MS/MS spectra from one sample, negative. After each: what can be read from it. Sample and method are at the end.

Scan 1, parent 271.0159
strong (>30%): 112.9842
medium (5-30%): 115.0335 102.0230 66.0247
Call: Reads as inorganic or metal-containing ion. This scan alone may not settle the call. tR 20.4 min. Energy setting: 21.5.

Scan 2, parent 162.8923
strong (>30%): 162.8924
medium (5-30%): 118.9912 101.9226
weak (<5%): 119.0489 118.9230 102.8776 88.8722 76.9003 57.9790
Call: Reads as inorganic or metal-containing ion. This scan alone may not settle the call. tR 20.4 min. Energy setting: 21.5.

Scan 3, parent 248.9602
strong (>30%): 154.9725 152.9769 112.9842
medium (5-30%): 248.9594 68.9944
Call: Reads as inorganic or metal-containing ion. tR 20.4 min. Energy setting: 21.5.

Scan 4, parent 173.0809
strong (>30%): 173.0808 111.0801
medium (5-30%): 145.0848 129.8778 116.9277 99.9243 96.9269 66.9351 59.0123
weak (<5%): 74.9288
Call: Reads as inorganic or metal-containing ion. This scan alone may not settle the call. tR 20.4 min. Energy setting: 21.5.

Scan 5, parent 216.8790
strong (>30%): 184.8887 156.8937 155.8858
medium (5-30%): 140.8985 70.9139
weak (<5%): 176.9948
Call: Reads as inorganic or metal-containing ion. tR 20.4 min. Energy setting: 21.5.

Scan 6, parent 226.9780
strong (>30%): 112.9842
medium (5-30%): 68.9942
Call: Reads as inorganic or metal-containing ion. This scan alone may not settle the call. tR 20.4 min. Energy setting: 21.5.

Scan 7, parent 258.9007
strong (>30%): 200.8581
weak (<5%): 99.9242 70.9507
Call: Reads as inorganic or metal-containing ion. This scan alone may not settle the call. tR 20.4 min. Energy setting: 21.5.

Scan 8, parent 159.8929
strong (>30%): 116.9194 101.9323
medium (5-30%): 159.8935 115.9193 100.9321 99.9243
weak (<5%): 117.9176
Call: Reads as inorganic or metal-containing ion. The spectrum may be mixed. tR 20.4 min. Energy setting: 21.5.

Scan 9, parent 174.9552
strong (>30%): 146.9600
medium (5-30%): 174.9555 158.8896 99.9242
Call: Reads as inorganic or metal-containing ion. This scan alone may not settle the call. tR 20.5 min. Energy setting: 21.5.

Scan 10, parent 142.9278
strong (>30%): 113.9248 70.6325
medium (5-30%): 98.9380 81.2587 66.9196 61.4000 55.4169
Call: Reads as inorganic or metal-containing ion. This scan alone may not settle the call. tR 20.5 min. Energy setting: 21.5.

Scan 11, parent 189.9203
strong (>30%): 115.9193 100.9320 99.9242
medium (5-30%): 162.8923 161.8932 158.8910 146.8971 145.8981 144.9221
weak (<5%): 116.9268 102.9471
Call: Reads as inorganic or metal-containing ion. tR 20.5 min. Energy setting: 21.5.

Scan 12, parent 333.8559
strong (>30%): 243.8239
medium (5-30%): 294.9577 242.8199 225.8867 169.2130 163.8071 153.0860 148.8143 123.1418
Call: Reads as inorganic or metal-containing ion. tR 20.5 min. Energy setting: 21.5.

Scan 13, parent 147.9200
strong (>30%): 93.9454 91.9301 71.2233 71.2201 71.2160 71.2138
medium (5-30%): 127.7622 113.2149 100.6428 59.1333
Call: Reads as inorganic or metal-containing ion. This scan alone may not settle the call. tR 20.5 min. Energy setting: 21.5.

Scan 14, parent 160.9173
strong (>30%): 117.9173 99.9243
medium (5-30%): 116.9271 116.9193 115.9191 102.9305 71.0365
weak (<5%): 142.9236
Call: Reads as inorganic or metal-containing ion. The spectrum may be mixed. tR 20.5 min. Energy setting: 21.5.

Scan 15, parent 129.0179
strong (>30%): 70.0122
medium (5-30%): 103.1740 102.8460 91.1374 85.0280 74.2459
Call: Reads as inorganic or metal-containing ion. This scan alone may not settle the call. The spectrum may be mixed. tR 20.5 min. Energy setting: 21.5.

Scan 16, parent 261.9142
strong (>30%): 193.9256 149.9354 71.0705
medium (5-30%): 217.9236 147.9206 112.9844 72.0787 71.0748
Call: Reads as inorganic or metal-containing ion. tR 20.5 min. Energy setting: 21.5.

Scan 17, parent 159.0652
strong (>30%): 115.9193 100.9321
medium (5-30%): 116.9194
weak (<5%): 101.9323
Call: Reads as inorganic or metal-containing ion. The spectrum may be mixed. tR 20.5 min. Energy setting: 21.5.

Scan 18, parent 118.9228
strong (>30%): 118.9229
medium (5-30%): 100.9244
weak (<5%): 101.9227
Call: Reads as inorganic or metal-containing ion. This scan alone may not settle the call. tR 20.5 min. Energy setting: 21.5.

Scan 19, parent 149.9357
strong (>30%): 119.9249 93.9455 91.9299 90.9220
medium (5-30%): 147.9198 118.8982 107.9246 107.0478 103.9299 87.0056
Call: Reads as inorganic or metal-containing ion. tR 20.5 min. Energy setting: 21.5.

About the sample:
Source: Solanum lycopersicum
MS platform: Thermo Q Exactive Plus Orbitrap
Sample metadata: treatment: control (no waterlogging); method: C30 reversed phase, negative mode; extract: isopropanol/chloroform/methanol lipid extraction; strain: Moneymaker; material: roots
Dataset: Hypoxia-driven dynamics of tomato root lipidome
